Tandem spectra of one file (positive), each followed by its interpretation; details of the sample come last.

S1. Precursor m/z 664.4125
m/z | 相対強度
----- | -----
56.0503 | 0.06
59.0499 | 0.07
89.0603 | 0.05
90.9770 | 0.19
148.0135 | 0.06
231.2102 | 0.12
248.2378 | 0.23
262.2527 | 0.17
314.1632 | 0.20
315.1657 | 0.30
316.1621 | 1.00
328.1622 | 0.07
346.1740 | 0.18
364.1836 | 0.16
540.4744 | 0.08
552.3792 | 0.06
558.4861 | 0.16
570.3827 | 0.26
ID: Fragments with one fitting formula: 89.0603 C4H9O2+, 59.0499 C3H7O+. No confident formula. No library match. Eluted at 51.9 min.

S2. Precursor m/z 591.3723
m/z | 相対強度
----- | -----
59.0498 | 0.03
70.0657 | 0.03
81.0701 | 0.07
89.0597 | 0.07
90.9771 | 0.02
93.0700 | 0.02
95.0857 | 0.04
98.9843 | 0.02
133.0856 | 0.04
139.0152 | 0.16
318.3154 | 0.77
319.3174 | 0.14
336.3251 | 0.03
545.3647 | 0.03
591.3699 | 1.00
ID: Fragments with one fitting formula: 95.0857 C7H11+, 89.0597 C4H9O2+, 81.0701 C6H9+. No confident formula. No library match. Eluted at 52.0 min.

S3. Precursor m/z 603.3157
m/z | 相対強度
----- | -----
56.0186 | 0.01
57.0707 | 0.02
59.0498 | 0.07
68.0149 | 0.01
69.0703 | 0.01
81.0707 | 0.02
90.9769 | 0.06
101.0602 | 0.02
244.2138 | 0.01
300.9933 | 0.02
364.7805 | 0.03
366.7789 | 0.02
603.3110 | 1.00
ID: Fragments with one fitting formula: 101.0602 C5H9O2+, 81.0707 C6H9+, 69.0703 C5H9+, 59.0498 C3H7O+. No confident formula. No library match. Eluted at 52.1 min.

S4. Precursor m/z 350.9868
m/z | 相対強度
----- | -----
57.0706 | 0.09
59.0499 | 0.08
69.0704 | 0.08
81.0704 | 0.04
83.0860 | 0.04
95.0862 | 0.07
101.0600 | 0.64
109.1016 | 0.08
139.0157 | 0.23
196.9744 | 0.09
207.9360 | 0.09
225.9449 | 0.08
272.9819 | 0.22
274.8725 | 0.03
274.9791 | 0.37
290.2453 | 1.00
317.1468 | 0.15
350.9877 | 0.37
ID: Ion formula probably C9H18Cl3NaO4P+. The selected precursor is its M+2 isotope peak. Eluted at 52.2 min.

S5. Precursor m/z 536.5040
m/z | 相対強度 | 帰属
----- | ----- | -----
60.0451 | 0.25 | C2H6NO+
66.9295 | 0.15 | 
69.0704 | 0.11 | C5H9+
81.0704 | 0.15 | C6H9+
83.0861 | 0.11 | C6H11+
90.9771 | 0.14 | 
95.0861 | 0.15 | C7H11+
167.0558 | 0.11 | 
262.2532 | 0.11 | C18H32N+
264.2691 | 0.29 | C18H34N+
282.2792 | 0.66 | C18H36NO+
299.0612 | 0.28 | 
338.8010 | 0.12 | 
364.7803 | 0.11 | 
366.7788 | 0.12 | 
368.7766 | 0.11 | 
518.4933 | 1.00 | C34H64NO2+ (loss of H2O)
519.4962 | 0.11 | 
ID: Likely formula C34H65NO3 ([M+H]+, ion C34H66NO3+). Estimated probability 0.80. Eluted at 52.4 min.

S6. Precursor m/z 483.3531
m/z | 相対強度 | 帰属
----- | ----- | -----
57.0343 | 0.09 | C3H5O+
59.0499 | 1.00 | C3H7O+
89.0603 | 0.07 | C4H9O2+
90.9772 | 0.05 | 
101.0601 | 0.20 | C5H9O2+
115.0756 | 0.04 | 
117.0913 | 0.22 | C6H13O2+
133.0863 | 0.04 | C6H13O3+
175.1330 | 0.03 | 
311.2584 | 0.14 | 
ID: Likely PPG (8), CC(O)COC(C)COC(C)COC(C)COC(C)COC(C)COC(C)COC(C)CO or a close isomer (C24H50O9, [M+H]+). Likely class: Organooxygen compounds. Estimated probability 0.81. Eluted at 52.5 min.
Ranked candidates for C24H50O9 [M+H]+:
  PPG (8), CC(O)COC(C)COC(C)COC(C)COC(C)COC(C)COC(C)COC(C)CO, p=0.21
  CC(O)COC(C)COC(C)COC(C)COCC(C)OCC(C)OCC(C)OCC(C)O, p=0.13
  not listed, p=0.66

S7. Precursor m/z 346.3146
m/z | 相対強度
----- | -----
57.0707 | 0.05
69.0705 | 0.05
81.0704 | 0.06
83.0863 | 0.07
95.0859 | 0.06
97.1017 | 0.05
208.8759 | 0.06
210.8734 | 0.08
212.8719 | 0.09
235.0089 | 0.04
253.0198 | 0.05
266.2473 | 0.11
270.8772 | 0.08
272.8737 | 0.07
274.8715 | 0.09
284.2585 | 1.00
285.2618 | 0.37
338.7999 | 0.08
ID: Fragments with one fitting formula: 95.0859 C7H11+, 83.0863 C6H11+, 81.0704 C6H9+. No confident formula. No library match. Eluted at 52.5 min.

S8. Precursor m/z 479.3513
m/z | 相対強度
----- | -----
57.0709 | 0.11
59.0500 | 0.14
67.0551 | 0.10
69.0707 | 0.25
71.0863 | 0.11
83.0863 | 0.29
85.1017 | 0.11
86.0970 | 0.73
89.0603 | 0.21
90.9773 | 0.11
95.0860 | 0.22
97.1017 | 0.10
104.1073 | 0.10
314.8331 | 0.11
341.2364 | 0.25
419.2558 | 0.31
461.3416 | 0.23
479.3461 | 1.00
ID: Mass differences fit H2O to 461.3416. Fragments with one fitting formula: 104.1073 C5H14NO+, 97.1017 C7H13+, 95.0860 C7H11+, 89.0603 C4H9O2+, 86.0970 C5H12N+, 85.1017 C6H13+, 83.0863 C6H11+, 71.0863 C5H11+. Commonly read as 89.0603 (polyethylene glycol unit), 86.0970 (leucine or isoleucine immonium), though other structures fit. No confident formula. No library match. Eluted at 52.5 min.

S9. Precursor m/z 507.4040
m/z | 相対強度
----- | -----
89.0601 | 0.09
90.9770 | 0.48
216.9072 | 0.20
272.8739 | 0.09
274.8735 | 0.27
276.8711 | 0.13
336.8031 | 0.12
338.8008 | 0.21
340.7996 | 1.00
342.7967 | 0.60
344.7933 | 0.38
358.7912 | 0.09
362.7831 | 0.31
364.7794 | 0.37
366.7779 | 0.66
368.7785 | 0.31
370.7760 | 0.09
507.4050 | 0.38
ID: Fragments with one fitting formula: 89.0601 C4H9O2+. No confident formula. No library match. Eluted at 52.6 min.

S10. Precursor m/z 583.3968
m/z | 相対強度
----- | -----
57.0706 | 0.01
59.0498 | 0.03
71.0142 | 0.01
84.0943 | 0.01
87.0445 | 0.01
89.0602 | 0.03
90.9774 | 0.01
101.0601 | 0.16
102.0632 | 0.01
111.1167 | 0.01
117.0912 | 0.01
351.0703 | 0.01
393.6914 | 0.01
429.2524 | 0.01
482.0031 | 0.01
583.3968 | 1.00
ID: Fragments with one fitting formula: 117.0912 C6H13O2+, 101.0601 C5H9O2+, 89.0602 C4H9O2+, 87.0445 C4H7O2+, 59.0498 C3H7O+. Commonly read as 89.0602 (polyethylene glycol unit), though other structures fit. Ranked ion formulas (unconfirmed): C34H56NaO6+, score 0.16. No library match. Eluted at 52.8 min.

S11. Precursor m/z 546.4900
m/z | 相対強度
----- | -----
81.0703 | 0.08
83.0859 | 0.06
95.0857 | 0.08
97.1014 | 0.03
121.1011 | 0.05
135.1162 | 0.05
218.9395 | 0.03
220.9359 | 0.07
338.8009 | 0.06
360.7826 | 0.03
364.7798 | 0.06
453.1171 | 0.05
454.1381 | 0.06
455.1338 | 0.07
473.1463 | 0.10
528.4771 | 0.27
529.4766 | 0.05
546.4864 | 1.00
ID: Fragments with one fitting formula: 121.1011 C9H13+, 97.1014 C7H13+, 95.0857 C7H11+, 83.0859 C6H11+, 81.0703 C6H9+. No confident formula. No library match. Eluted at 52.8 min.

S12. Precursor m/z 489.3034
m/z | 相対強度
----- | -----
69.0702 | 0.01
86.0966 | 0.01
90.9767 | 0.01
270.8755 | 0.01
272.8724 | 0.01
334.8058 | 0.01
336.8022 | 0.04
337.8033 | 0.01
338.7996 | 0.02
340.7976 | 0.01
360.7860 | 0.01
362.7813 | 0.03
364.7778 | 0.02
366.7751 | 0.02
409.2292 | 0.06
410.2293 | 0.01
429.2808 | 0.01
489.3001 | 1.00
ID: Fragments with one fitting formula: 86.0966 C5H12N+, 69.0702 C5H9+. No confident formula. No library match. Eluted at 52.9 min.

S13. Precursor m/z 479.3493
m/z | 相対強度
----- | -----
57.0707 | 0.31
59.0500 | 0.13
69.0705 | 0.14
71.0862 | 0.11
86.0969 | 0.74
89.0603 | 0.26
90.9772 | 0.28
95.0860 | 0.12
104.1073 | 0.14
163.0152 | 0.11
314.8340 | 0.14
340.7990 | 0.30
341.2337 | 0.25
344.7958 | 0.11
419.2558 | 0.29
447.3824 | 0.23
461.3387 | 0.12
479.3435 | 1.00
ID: Fragments with one fitting formula: 104.1073 C5H14NO+, 95.0860 C7H11+, 89.0603 C4H9O2+, 86.0969 C5H12N+, 71.0862 C5H11+, 69.0705 C5H9+. Commonly read as 104.1073 (choline), 89.0603 (polyethylene glycol unit), 86.0969 (leucine or isoleucine immonium), though other structures fit. No confident formula. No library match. Eluted at 53.4 min.

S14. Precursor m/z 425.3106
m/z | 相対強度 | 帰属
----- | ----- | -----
57.0343 | 0.09 | C3H5O+
57.0706 | 0.05 | C4H9+
59.0499 | 1.00 | C3H7O+
69.0704 | 0.04 | 
71.0861 | 0.03 | 
83.0860 | 0.04 | 
86.0969 | 0.06 | 
101.0601 | 0.14 | C5H9O2+
117.0913 | 0.20 | C6H13O2+
266.2480 | 0.04 | 
365.1924 | 0.07 | 
411.2593 | 0.04 | 
ID: Likely PPG (7), CC(O)COC(C)COC(C)COC(C)COC(C)COC(C)COC(C)CO or a close isomer (C21H44O8, [M+H]+). Estimated probability 0.85. Eluted at 53.4 min.
Ranked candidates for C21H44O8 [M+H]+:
  PPG (7), CC(O)COC(C)COC(C)COC(C)COC(C)COC(C)COC(C)CO, p=0.16
  CC(O)COCC(C)OCC(C)OCC(C)OCC(C)OCC(C)OCC(C)O, p=0.05
  not listed, p=0.79

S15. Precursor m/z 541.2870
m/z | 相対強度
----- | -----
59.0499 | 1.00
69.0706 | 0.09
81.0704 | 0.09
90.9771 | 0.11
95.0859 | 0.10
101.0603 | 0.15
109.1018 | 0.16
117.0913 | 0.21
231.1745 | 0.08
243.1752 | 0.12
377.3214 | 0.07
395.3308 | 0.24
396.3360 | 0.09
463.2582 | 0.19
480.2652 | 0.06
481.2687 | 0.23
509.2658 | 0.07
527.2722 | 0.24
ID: Mass differences fit C2H4O2 to 481.2687. Fragments with one fitting formula: 117.0913 C6H13O2+, 109.1018 C8H13+, 101.0603 C5H9O2+, 95.0859 C7H11+, 81.0704 C6H9+, 69.0706 C5H9+. No confident formula. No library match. Eluted at 53.6 min.

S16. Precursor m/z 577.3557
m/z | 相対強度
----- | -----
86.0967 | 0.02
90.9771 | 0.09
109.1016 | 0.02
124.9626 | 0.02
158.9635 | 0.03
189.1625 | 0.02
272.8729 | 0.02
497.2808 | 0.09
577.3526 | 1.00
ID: Fragments with one fitting formula: 109.1016 C8H13+, 86.0967 C5H12N+. Commonly read as 86.0967 (leucine or isoleucine immonium), though other structures fit. No confident formula. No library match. Eluted at 53.7 min.

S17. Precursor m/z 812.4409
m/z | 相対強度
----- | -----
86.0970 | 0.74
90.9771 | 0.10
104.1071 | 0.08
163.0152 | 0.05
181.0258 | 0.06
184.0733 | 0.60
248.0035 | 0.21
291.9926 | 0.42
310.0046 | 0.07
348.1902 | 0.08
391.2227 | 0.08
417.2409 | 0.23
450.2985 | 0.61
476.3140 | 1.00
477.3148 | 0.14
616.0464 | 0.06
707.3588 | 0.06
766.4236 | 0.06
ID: Fragments with one fitting formula: 104.1071 C5H14NO+, 86.0970 C5H12N+. No confident formula. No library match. Eluted at 53.7 min.

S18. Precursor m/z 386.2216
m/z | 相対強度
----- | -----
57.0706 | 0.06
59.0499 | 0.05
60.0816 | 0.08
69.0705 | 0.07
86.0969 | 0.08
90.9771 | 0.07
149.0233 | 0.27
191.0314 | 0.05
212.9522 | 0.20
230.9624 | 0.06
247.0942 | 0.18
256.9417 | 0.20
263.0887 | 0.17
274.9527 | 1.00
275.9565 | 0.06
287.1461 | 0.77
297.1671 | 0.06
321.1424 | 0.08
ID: Fragments with one fitting formula: 149.0233 C8H5O3+, 86.0969 C5H12N+, 69.0705 C5H9+, 59.0499 C3H7O+, 57.0706 C4H9+. Commonly read as 149.0233 (phthalate), though other structures fit. No confident formula. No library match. Eluted at 53.8 min.

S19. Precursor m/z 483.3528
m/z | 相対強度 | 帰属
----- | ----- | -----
57.0343 | 0.10 | C3H5O+
57.0706 | 0.03 | 
59.0499 | 1.00 | C3H7O+
67.0316 | 0.06 | 
81.0704 | 0.03 | 
89.0602 | 0.08 | C4H9O2+
90.9770 | 0.07 | 
101.0601 | 0.20 | C5H9O2+
115.0755 | 0.03 | 
117.0913 | 0.20 | C6H13O2+
133.0861 | 0.04 | C6H13O3+
157.0837 | 0.03 | 
311.2582 | 0.14 | 
ID: Likely PPG (8), CC(O)COC(C)COC(C)COC(C)COC(C)COC(C)COC(C)COC(C)CO or a close isomer (C24H50O9, [M+H]+). Estimated probability 0.80. Eluted at 54.0 min.
Ranked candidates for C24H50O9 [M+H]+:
  PPG (8), CC(O)COC(C)COC(C)COC(C)COC(C)COC(C)COC(C)COC(C)CO, p=0.21
  CC(O)COC(C)COC(C)COC(C)COCC(C)OCC(C)OCC(C)OCC(C)O, p=0.13
  not listed, p=0.66

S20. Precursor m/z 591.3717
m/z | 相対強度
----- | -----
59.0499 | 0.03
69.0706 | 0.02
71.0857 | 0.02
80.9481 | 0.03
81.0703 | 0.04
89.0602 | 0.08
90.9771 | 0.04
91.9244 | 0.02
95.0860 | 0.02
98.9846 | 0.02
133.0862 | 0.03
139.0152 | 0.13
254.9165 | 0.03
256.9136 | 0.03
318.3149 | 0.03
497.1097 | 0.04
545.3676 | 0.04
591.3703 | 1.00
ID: Mass differences fit CH2O2 to 545.3676. Fragments with one fitting formula: 133.0862 C6H13O3+, 95.0860 C7H11+, 89.0602 C4H9O2+, 81.0703 C6H9+, 71.0857 C5H11+, 69.0706 C5H9+. Commonly read as 133.0862 (polyethylene glycol unit), 89.0602 (polyethylene glycol unit), though other structures fit. No confident formula. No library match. Eluted at 54.1 min.

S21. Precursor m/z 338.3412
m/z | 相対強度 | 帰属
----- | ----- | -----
57.0707 | 0.56 | C4H9+
59.0498 | 0.43 | C3H7O+
60.0816 | 0.54 | C3H10N+
69.0705 | 0.34 | C5H9+
71.0862 | 0.42 | C5H11+
81.0705 | 0.33 | C6H9+
83.0862 | 0.60 | C6H11+
95.0859 | 0.54 | C7H11+
97.0654 | 0.34 | C6H9O+
97.1014 | 0.57 | C7H13+
101.0602 | 0.38 | 
109.1013 | 0.40 | C8H13+
135.1172 | 0.69 | C10H15+
142.9386 | 0.35 | 
256.8794 | 0.71 | 
270.8770 | 0.94 | 
300.8681 | 1.00 | 
306.2421 | 0.36 | 
ID: Composition C22H44NO+; not identified further. Possibly formed in the source. Estimated probability 0.99. Eluted at 54.2 min.

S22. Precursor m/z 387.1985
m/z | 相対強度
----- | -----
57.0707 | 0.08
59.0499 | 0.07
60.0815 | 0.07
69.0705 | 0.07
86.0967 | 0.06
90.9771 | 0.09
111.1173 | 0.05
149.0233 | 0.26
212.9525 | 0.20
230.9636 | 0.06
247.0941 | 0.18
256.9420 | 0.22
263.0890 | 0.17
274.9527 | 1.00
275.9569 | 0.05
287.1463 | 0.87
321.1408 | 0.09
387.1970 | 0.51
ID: Fragments with one fitting formula: 149.0233 C8H5O3+, 111.1173 C8H15+, 86.0967 C5H12N+, 69.0705 C5H9+, 60.0815 C3H10N+, 59.0499 C3H7O+. Commonly read as 149.0233 (phthalate), though other structures fit. No confident formula. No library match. Eluted at 54.3 min.

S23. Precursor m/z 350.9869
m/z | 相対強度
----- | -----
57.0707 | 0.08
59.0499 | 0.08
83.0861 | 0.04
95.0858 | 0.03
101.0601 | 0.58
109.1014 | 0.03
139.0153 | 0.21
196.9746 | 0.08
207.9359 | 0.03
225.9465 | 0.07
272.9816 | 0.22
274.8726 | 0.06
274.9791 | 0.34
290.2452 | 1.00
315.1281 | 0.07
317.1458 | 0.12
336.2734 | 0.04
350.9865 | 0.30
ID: Ion formula probably C9H18Cl3NaO4P+. The selected precursor is its M+2 isotope peak. Eluted at 54.4 min.

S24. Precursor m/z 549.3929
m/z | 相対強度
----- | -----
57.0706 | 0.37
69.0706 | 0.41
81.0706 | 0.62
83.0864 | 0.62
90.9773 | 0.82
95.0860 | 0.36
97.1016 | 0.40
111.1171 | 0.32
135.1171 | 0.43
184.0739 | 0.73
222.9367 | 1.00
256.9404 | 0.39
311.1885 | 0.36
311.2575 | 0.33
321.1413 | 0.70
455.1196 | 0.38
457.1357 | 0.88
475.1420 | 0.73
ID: Fragments with one fitting formula: 135.1171 C10H15+, 111.1171 C8H15+, 97.1016 C7H13+, 95.0860 C7H11+, 83.0864 C6H11+, 81.0706 C6H9+, 69.0706 C5H9+. No confident formula. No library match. Eluted at 54.6 min.

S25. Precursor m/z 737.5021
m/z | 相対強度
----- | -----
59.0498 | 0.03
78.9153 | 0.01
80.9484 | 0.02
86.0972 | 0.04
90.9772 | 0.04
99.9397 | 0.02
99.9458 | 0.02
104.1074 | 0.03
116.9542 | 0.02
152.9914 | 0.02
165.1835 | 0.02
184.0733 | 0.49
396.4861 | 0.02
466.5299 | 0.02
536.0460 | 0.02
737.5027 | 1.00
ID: Fragments with one fitting formula: 104.1074 C5H14NO+, 86.0972 C5H12N+, 59.0498 C3H7O+. No confident formula. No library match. Eluted at 54.8 min.

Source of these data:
Organism: Bathymodiolus azoricus
Mass spectrometer: Q Exactive
Preparation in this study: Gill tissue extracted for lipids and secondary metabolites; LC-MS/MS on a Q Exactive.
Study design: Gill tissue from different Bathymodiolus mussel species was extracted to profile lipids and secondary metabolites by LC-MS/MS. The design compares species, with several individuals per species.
Sample metadata: material: gill tissue
Data set: Bathymodiolus comp
